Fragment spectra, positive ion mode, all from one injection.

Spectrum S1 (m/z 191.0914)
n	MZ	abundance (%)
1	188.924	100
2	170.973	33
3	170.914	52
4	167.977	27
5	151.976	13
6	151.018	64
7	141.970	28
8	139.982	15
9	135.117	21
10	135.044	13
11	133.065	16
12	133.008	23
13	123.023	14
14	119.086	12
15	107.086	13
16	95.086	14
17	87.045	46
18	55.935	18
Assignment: Best ion formula, uncertain: C8H15O5+. This scan alone may not settle the call. Much of the strong signal is not assigned to this ion. Eluted at 82 s.

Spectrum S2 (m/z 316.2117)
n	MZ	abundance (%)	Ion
1	316.211	22	precursor
2	256.940	17
3	220.108	9
4	216.123	22	C10H18NO4+ (C6H12O lost)
5	176.092	6	C7H14NO4+ (C9H16O lost)
6	159.065	7	C7H11O4+ (C9H19NO lost)
7	149.096	6	C10H13O+ (C6H17NO4 lost)
8	123.117	24	C9H15+ (C7H15NO5 lost)
9	121.028	8	C7H5O2+ (C9H25NO3 lost)
10	120.056	9
11	115.039	8	C5H7O3+
12	103.095	7
13	102.092	100	C5H12NO+
14	84.081	6	C5H10N+
15	81.070	13	C6H9+
16	74.097	88	C4H12N+
17	62.061	7	C2H8NO+
18	57.071	11	C4H9+
Assignment: Tentatively COC(=O)CCC(=O)OCCN1C(C)(C)CC(O)CC1(C)C or a related isomer (C16H29NO5, [M+H]+). Eluted at 83 s.
Structure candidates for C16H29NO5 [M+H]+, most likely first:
- COC(=O)CCC(=O)OCCN1C(C)(C)CC(O)CC1(C)C: 0.34
- C=C(CC(=O)OC)OOCCN1C(C)(C)CC(O)CC1(C)C: 0.17
- COC(=O)CCC(=O)OCCN1C(C)(C)CCC(O)C1(C)C: 0.03
- not listed: 0.46

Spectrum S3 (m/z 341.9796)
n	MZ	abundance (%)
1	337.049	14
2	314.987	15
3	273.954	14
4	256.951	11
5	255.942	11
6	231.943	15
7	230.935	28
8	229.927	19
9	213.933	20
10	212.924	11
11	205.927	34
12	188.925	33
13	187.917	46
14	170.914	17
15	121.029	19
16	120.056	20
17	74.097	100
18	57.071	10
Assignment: Likely inorganic or metal-containing ion. Eluted at 83 s.

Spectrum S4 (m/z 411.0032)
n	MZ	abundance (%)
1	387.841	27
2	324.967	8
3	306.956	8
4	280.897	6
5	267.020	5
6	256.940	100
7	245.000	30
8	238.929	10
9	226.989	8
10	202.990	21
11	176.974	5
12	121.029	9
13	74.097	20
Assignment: Likely inorganic or metal-containing ion. Eluted at 83 s.

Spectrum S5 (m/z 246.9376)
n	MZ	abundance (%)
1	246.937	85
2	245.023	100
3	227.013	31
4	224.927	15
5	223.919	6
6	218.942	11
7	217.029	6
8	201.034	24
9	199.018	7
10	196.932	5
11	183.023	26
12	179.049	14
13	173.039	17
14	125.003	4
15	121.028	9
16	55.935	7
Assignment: Best ion formula, uncertain: C9H5KO2PS+. Much of the strong signal is not assigned to this ion. Eluted at 83 s.

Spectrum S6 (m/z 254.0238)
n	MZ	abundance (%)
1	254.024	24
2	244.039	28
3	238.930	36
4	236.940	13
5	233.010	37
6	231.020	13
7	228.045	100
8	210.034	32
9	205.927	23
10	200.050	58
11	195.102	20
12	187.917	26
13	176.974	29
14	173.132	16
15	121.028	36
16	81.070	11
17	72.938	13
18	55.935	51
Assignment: Likely iron adduct ion: FeC11H13NONa+. Eluted at 83 s.

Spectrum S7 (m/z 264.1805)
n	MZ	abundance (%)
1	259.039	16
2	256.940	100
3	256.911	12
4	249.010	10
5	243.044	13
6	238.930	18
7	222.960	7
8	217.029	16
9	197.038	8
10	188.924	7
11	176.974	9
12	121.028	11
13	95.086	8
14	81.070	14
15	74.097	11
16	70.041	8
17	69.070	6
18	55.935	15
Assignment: Ion formula C12H26NO5+; adduct and structure open. Another ion of the same compound would help confirm this. Much of the strong signal is not assigned to this ion. Eluted at 84 s.

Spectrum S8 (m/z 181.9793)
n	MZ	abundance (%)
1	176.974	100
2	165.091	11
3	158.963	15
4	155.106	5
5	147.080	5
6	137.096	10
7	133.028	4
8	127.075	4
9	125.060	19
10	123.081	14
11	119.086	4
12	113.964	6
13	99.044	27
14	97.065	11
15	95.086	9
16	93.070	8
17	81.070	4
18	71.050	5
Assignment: Likely inorganic or metal-containing ion. This scan alone may not settle the call. Eluted at 84 s.

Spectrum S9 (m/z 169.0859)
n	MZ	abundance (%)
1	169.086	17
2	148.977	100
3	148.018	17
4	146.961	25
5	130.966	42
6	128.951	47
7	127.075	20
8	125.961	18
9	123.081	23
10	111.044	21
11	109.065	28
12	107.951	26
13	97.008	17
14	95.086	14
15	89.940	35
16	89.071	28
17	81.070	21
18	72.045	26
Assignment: Ion C9H13O3+, likely [M+H]+ of C9H12O3; structure open. Much of the strong signal is not assigned to this ion. Eluted at 84 s.

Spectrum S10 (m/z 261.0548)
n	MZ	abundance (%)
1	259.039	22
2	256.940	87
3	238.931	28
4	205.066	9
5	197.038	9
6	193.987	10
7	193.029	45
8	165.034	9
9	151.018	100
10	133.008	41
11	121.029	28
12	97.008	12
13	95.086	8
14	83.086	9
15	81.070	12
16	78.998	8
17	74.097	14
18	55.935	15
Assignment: Fragments with one fitting formula: 95.086 C7H11+, 83.086 C6H11+, 81.070 C6H9+. Eluted at 85 s.

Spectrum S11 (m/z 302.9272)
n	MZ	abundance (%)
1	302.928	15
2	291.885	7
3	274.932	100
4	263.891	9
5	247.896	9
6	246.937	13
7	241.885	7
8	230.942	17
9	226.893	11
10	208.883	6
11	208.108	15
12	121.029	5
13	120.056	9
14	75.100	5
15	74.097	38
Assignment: Likely inorganic or metal-containing ion. Eluted at 85 s.

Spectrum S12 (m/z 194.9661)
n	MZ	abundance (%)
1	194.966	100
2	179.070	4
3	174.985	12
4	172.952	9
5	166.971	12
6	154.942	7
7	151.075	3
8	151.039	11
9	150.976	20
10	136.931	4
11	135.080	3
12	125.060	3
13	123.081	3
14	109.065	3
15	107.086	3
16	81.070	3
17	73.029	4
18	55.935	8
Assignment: Neutral losses: CO to 166.971, CO2 to 150.976. Eluted at 86 s.

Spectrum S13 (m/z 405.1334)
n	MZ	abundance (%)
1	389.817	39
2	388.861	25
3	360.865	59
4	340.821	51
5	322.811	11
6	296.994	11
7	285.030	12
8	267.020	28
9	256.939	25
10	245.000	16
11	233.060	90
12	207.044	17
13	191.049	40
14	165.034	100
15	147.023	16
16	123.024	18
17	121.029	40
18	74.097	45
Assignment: Fragments with one fitting formula: 74.097 C4H12N+. Eluted at 86 s.

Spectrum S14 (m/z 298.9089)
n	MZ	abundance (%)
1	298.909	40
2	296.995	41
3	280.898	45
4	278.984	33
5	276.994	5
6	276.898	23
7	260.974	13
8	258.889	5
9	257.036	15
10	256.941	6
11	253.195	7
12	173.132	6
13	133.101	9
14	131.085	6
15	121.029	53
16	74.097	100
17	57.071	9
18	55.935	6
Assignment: Neutral losses: H2O to 280.898. Fragments with one fitting formula: 74.097 C4H12N+. Eluted at 86 s.

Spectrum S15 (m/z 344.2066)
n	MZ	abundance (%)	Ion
1	326.993	7
2	285.894	8
3	283.111	8
4	271.954	5
5	267.883	14
6	267.021	15
7	218.224	5
8	204.113	4
9	121.029	19	C7H5O2+
10	120.056	17
11	81.070	5	C6H9+
12	75.100	5
13	74.097	100	C4H12N+
14	57.071	7	C4H9+
Assignment: Best ion formula, uncertain: C17H30NO6+. Eluted at 86 s.

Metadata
Source given for the study: environmental samples
Mass spectrometer: Q Exactive HF
Preparation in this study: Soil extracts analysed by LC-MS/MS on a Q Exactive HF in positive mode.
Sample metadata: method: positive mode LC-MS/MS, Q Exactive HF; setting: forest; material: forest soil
Dataset: Tuebingen Forest Soil Meta-Metabolome
